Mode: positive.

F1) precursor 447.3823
69.0700[5%] C5H9+
81.0702[3%]
95.0855[6%] C7H11+
111.1168[2%]
149.0962[100%] C10H13O+
175.1118[13%] C12H15O+
189.1274[92%] C13H17O+
190.1308[7%]
203.1426[10%] C14H19O+
411.3628[11%] C29H47O+ loss of 2 H2O
-> C29H51O3+; most likely C29H50O3 as [M+H]+. No structure assigned. Likely class: Prenol lipids. RT 6.2 min.
Structure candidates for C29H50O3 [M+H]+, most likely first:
Tocopherylquinone, CC1=C(C)C(=O)C(CCC(C)(O)CCCC(C)CCCC(C)CCCC(C)C)=C(C)C1=O, p=30%
Cc1c(C)c2c(c(C)c1O)CCC(C)(CCCC(C)CCCC(C)CCCC(C)(C)O)O2, p=8%
Cc1c(C)c2c(c(C)c1O)CCC(C)(CCCC(C)CCCC(C)CCC(O)C(C)C)O2, p=3%
Cc1cc(C)c2c(c1C)OC(C)(CCCC(C)CCCC(C)(O)CCCC(C)(C)O)CC2 (in silico), p=3%
none of these, p=56%

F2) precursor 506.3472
84.0444[18%] C4H6NO+
95.0854[14%] C7H11+
102.0550[13%] C4H8NO2+
130.0500[47%] C5H8NO3+
148.0604[100%] C5H10NO4+
323.2728[20%] C24H35+ loss of C5H13NO6
341.2835[14%] C24H37O+ loss of C5H11NO5
437.2626[20%]
438.2693[26%]
488.3369[29%] C29H46NO5+ loss of H2O
-> Tentatively glutamylolithocholic acid, CC(CCC(=O)NC(CCC(=O)O)C(=O)O)C1CCC2C3CCC4CC(O)CCC4(C)C3CCC12C or a related isomer (C29H47NO6, [M+H]+). RT 5.7 min.
Structure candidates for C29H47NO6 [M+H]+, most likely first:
glutamylolithocholic acid, CC(CCC(=O)NC(CCC(=O)O)C(=O)O)C1CCC2C3CCC4CC(O)CCC4(C)C3CCC12C, p=32%
none of these, p=68%

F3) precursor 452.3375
60.0448[17%]
60.0561[44%]
95.0855[7%] C7H11+
135.1169[8%] C10H15+
149.1324[7%] C11H17+
161.1326[8%] C12H17+
215.1796[10%] C16H23+
339.2682[15%] C24H35O+ loss of C2H11NO4
357.2788[100%] C24H37O2+ loss of C2H9NO3
358.2825[12%]
-> Tentatively CC(=O)OC1CCC2(C)C(CCC3C2CC(O)C2(C)C(C(C)CCC(=O)O)CCC32)C1 or a related isomer (C26H42O5, [M+NH4]+). Likely class: Steroids and steroid derivatives. RT 5.7 min.
Structure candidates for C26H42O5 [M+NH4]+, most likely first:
CC(=O)OC1CC2CC(O)CCC2(C)C2CCC3(C)C(C(C)CCC(=O)O)CCC3C12, p=11%
CC(=O)OC1CCC2(C)C(CCC3C2CC(O)C2(C)C(C(C)CCC(=O)O)CCC32)C1, p=10%
CC(=O)OC1CCC2(C)C(C1)CC(O)C1C2CCC2(C)C(C(C)CCC(=O)O)CCC12, p=9%
CC(=O)OC1CC2C(CCC3CC(O)CCC32C)C2CCC(C(C)CCC(=O)O)C12C, p=5%
none of these, p=65%

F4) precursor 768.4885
69.0338[10%] C4H5O+
73.0286[28%] C3H5O2+
85.0285[46%] C4H5O2+
97.0284[91%] C5H5O2+
115.0390[38%] C5H7O3+
127.0387[20%] C6H7O3+
139.0391[5%] C7H7O3+
157.0497[100%] C7H9O4+
175.0603[80%] C7H11O5+
307.1009[16%] C12H19O9+
-> Ion formula probably C41H70NO12+. RT 5.9 min.
Structure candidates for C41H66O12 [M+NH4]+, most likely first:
Saponin PE, CC1(C)CCC2(C(=O)O)CCC3(C)C(=CCC4C5(C)CCC(OC6OCC(O)C(O)C6OC6OC(CO)C(O)C(O)C6O)C(C)(C)C5CCC43C)C2C1, p=16%
CC1(C)CCC2(C(=O)O)CCC3(C)C(=CCC4C5(C)CCC(OC6OC(COC7OC(CO)C(O)C(O)C7O)C(O)C6O)C(C)(C)C5CCC43C)C2C1, p=10%
CC1(C)CCC2(C(=O)O)CCC3(C)C(=CCC4C5(C)CCC(OC6OC(CO)C(O)C(OC7OCC(O)C(O)C7O)C6O)C(C)(C)C5CCC43C)C2C1, p=8%
CC1CCC2(C(=O)O)CCC3(C)C(=CCC4C5(C)CCC(OC6OC(CO)C(OC7OCC(O)C(O)C7O)C(O)C6O)C(C)(C)C5CCC43C)C2C1C, p=7%
CC1(C)CCC2(C(=O)O)CCC3(C)C(=CCC4C5(C)CCC(OC6OC(COC7OC(CO)C(O)C7O)C(O)C(O)C6O)C(C)(C)C5CCC43C)C2C1, p=7%
none of these, p=52%

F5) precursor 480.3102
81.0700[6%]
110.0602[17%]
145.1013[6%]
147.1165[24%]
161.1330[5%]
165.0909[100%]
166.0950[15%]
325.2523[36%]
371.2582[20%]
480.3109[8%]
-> Candidate ion formulas, none certain: C30H42NO4+, score 0.86. If C30H42NO4+: fragment formulas: 371.2582 C24H35O3+, 325.2523 C23H33O+, 165.0909 C10H13O2+, 161.1330 C12H17+, 147.1165 C11H15+, 145.1013 C11H13+, 110.0602 C6H8NO+, 81.0700 C6H9+. RT 6.2 min.

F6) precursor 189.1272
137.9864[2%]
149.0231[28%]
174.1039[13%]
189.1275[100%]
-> Ion formula probably C13H17O+. RT 6.2 min.

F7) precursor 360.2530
81.0699[2%] C6H9+
86.0965[39%] C5H12N+
95.0854[4%] C7H11+
107.0854[2%] C8H11+
121.1009[2%] C9H13+
123.0439[36%] C7H7O2+
135.1162[3%] C10H15+
149.0601[6%] C9H9O2+
163.0751[10%] C10H11O2+ loss of C12H23NO
360.2532[100%] C22H34NO3+ precursor
-> C22H34NO3+; most likely C22H33NO3 as [M+H]+. No structure assigned. RT 6.0 min.
Structure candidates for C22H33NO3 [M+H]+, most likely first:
O=C(CCCCCCCCC=Cc1ccc(O)c(O)c1)N1CCCCC1 (in silico), p=17%
none of these, p=83%

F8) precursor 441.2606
59.0495[5%] C3H7O+
69.0701[8%] C5H9+
83.0856[6%] C6H11+
95.0855[6%] C7H11+
97.1010[7%] C7H13+
98.9842[36%] H4O4P+
155.0104[100%] C3H8O5P+
173.0209[14%] C3H10O6P+
229.0471[14%] C6H14O7P+
317.0745[6%]
-> Tentatively the lipid LPG O-14:1 (C20H41O8P, [M+H]+). RT 5.9 min.

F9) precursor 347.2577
74.0964[9%]
80.9478[28%]
95.0854[12%] C7H11+
123.0442[59%] C7H7O2+
147.1165[11%] C11H15+
149.0596[11%] C9H9O2+ loss of C13H26O
255.2104[36%] C19H27+ loss of C3H8O3
273.2207[100%] C19H29O+ loss of C3H6O2
275.1647[9%] C17H23O3+ loss of C5H12
347.2557[22%] C22H35O3+ precursor
-> C22H35O3+; most likely C22H34O3 as [M+H]+. No structure assigned. RT 5.8 min.
Structure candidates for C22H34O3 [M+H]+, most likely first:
CCC(=O)OC1CCC2(C)C(CCC3C4CCC(=O)C4(C)CCC32)C1, p=29%
Androstanolone propionate, CCC(=O)OC1CCC2C3CCC4CC(=O)CCC4(C)C3CCC12C, p=25%
CC(=O)COC1CCC2C3CCC4CC(=O)CCC4(C)C3CCC12C, p=10%
CCC(=O)OC1CCC2C3CCC4C(=O)CCCC4(C)C3CCC12C, p=8%
CCC(=O)OC1CC(=O)CC2CCC3C4CCCC4(C)CCC3C21C, p=5%
none of these, p=23%

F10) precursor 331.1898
81.0699[11%] C6H9+
95.0852[8%] C7H11+
149.0597[49%] C9H9O2+ loss of C11H18O2
191.1071[8%] C12H15O2+ loss of C8H12O2
215.1066[30%] C14H15O2+ loss of C6H12O2
243.1393[10%]
267.1736[35%] C19H23O+ loss of CH2O2 + H2O
285.1843[100%] C19H25O2+ loss of CH2O2
286.1893[9%]
331.1870[11%] C20H27O4+ precursor
-> Tentatively Carnosol, CC(C)c1cc2c(c(O)c1O)C13CCCC(C)(C)C1CC2OC3=O (C20H26O4, [M+H]+). RT 5.9 min.
Structure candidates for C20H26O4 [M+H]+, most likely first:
Carnosol, CC(C)c1cc2c(c(O)c1O)C13CCCC(C)(C)C1CC2OC3=O, p=62%
CC(C)c1cc(O)c2c(c1O)C1CC3C(C)(C)CCCC23C(=O)O1, p=7%
CC(C)c1cc2c(c(O)c1O)C1C3CCC(C)(C)C1CC2OC3=O, p=4%
none of these, p=27%

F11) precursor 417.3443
81.0700[27%] C6H9+
95.0854[17%] C7H11+
109.1013[14%] C8H13+
121.1012[19%] C9H13+
135.1169[15%] C10H15+
149.1322[18%] C11H17+
323.2732[42%] C24H35+ loss of C2H10N2O2
341.2833[62%] C24H37O+ loss of C2H8N2O
358.3102[100%] C24H40NO+ loss of C2H5NO
381.3154[17%]
-> Ion formula probably C26H45N2O2+. RT 6.1 min.

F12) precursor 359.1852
60.0448[7%]
86.0964[10%]
95.0854[9%] C7H11+
121.1010[8%] C9H13+
123.0441[100%] C7H7O2+
137.0232[8%] C7H5O3+
149.0598[29%] C9H9O2+
163.0750[26%] C10H11O2+ loss of C11H16O3
249.1483[21%] C15H21O3+ loss of C6H6O2
341.2831[15%]
-> Tentatively Malabaricone C, O=C(CCCCCCCCc1ccc(O)c(O)c1)c1c(O)cccc1O (C21H26O5, [M+H]+). Likely class: Organooxygen compounds. RT 6.0 min.
Structure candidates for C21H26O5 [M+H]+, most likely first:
Malabaricone C, O=C(CCCCCCCCc1ccc(O)c(O)c1)c1c(O)cccc1O, p=69%
none of these, p=31%

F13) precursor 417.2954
81.0700[100%] C6H9+
95.0854[20%] C7H11+
99.0803[32%] C6H11O+
106.0497[14%] C3H8NO3+
145.0606[34%] C5H9N2O3+
165.0908[31%] C10H13O2+
255.2103[18%] C19H27+ loss of C2H14N2O6
273.2203[14%] C19H29O+ loss of C2H12N2O5
283.2415[17%]
312.2524[15%] C18H34NO3+ loss of C3H7NO3
-> C21H41N2O6+; most likely C21H40N2O6 as [M+H]+. No structure assigned. Likely class: Carboxylic acids and derivatives. A better scan would help confirm this. RT 6.0 min.
Structure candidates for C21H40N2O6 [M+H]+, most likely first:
CCCCCCCCCCCCCC(O)CC(=O)NCC(=O)NC(CO)C(=O)O (in silico), p=13%
CC(C)CCCCCCCCCCC(O)CC(=O)NCC(=O)NC(CO)C(=O)O (in silico), p=5%
none of these, p=82%

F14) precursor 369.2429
80.9481[11%]
81.0701[11%] C6H9+
95.0856[9%] C7H11+
119.0862[7%] C9H11+
124.0860[6%]
135.1167[15%] C10H15+
163.1490[7%] C12H19+
202.1584[7%]
278.8798[7%]
369.2428[100%] C24H33O3+ precursor
-> Ion formula probably C24H33O3+. RT 6.1 min.

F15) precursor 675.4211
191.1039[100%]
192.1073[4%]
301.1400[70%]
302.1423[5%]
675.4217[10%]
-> Candidate ion formulas, none certain: C33H65NaO10P+, score 0.11. RT 5.7 min.

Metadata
Species: Homo sapiens
Mass spectrometer: Q Exactive
Treatment: stored dry (no buffer)
Method: C18 RP UHPLC positive, Q Exactive
Material: stool
Dataset: Neurogerm Core buffer-stored samples.
MassIVE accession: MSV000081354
